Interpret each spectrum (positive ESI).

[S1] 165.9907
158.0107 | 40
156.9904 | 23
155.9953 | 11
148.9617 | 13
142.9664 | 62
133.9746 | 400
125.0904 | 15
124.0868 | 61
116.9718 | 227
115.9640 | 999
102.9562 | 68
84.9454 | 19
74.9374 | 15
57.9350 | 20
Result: Likely inorganic or metal-containing ion. RT 938 s.

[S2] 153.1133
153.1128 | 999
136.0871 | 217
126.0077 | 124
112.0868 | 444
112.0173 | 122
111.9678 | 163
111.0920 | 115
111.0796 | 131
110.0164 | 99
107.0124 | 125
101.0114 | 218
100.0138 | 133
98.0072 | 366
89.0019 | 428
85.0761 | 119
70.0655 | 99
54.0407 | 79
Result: Ion formula C7H13N4+; adduct and structure open. RT 940 s.

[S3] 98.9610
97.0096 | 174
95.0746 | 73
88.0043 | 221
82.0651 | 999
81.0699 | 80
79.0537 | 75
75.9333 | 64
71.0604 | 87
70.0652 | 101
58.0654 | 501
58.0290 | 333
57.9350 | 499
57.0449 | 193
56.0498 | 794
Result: Unassigned. RT 946 s.

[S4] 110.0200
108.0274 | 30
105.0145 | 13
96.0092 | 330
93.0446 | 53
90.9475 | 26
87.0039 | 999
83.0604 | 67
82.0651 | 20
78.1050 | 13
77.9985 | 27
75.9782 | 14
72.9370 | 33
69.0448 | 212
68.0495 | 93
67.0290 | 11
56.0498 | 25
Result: Reads as magnesium adduct ion (MgC2H4N3O+). This scan alone may not settle the call. RT 946 s.

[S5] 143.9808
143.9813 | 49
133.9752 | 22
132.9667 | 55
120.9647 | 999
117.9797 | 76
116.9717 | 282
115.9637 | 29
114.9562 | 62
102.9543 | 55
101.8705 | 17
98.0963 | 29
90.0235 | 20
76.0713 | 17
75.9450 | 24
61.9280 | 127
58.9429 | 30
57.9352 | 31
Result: Likely inorganic or metal-containing ion. RT 947 s.

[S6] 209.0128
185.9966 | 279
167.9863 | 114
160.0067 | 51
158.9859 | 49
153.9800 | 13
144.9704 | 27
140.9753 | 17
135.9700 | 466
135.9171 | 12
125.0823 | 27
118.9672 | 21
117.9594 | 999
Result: Likely inorganic or metal-containing ion. RT 948 s.

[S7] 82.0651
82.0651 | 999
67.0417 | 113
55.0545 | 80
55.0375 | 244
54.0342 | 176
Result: Likely formula C5H7N ([M+H]+, ion C5H8N+). RT 951 s.
Peaks:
  54.0342 = C3H4N+ loss of C2H4
  55.0545 = C4H7+ loss of HCN
  82.0651 = C5H8N+ precursor

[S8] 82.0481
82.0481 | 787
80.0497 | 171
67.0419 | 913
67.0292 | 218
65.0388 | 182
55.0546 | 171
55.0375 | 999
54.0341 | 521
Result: Ion formula C4H5N2+; adduct and structure open. What was isolated is the M+1 isotope of that ion. RT 951 s.

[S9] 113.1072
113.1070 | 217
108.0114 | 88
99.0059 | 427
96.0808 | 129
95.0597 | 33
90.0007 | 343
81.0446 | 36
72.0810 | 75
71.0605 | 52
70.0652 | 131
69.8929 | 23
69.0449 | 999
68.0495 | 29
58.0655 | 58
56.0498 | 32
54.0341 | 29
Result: Likely formula C6H12N2 ([M+H]+, ion C6H13N2+). RT 955 s.
Peaks:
  58.0655 = C3H8N+ loss of C3H5N
  69.0449 = C3H5N2+ loss of C3H8
  70.0652 = C4H8N+ loss of C2H5N
  71.0605 = C3H7N2+ loss of C3H6
  72.0810 = C4H10N+ loss of C2H3N
  96.0808 = C6H10N+ loss of NH3
  113.1070 = C6H13N2+ precursor

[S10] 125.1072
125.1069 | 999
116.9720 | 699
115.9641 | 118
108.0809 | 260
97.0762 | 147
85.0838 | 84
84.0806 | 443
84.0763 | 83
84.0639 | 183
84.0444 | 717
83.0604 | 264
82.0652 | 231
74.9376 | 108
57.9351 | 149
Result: Best ion formula, uncertain: C7H13N2+. RT 955 s.

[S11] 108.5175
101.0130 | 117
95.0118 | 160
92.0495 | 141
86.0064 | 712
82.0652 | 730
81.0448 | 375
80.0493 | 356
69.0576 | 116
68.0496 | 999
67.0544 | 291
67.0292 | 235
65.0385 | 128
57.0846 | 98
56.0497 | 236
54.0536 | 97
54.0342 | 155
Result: No annotation. RT 955 s.

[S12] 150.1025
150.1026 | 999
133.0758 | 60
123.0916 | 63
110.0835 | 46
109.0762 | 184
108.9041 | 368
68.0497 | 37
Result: Ion formula C8H12N3+; adduct and structure open. RT 956 s.
Peaks:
  68.0497 = C4H6N+ loss of C4H6N2
  109.0762 = C6H9N2+ loss of C2H3N
  123.0916 = C7H11N2+ loss of HCN
  133.0758 = C8H9N2+ loss of NH3
  150.1026 = C8H12N3+ precursor

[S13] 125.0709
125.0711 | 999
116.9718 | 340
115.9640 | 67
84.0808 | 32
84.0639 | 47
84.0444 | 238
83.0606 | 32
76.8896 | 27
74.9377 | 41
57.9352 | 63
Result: Best ion formula, uncertain: C6H9N2O+. RT 956 s.

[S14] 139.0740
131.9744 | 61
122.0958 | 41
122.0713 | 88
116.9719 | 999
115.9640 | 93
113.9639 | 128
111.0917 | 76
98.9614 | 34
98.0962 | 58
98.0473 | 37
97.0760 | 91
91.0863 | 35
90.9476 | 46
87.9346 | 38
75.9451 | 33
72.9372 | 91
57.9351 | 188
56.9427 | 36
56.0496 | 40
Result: Likely inorganic or metal-containing ion. RT 959 s.

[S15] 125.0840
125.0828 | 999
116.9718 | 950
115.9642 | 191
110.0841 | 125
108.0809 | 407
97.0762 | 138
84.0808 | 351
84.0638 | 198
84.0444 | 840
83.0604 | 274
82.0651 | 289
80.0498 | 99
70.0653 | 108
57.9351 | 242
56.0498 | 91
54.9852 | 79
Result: Low-mass fragments fit 108.0809 C7H10N+, 97.0762 C5H9N2+, 84.0808 C5H10N+, 84.0444 C4H6NO+, 83.0604 C4H7N2+, 82.0651 C5H8N+, 80.0498 C5H6N+, 70.0653 C4H8N+, 56.0498 C3H6N+. RT 959 s.

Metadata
Organism or sample type: Homo sapiens
Material: saliva
Method: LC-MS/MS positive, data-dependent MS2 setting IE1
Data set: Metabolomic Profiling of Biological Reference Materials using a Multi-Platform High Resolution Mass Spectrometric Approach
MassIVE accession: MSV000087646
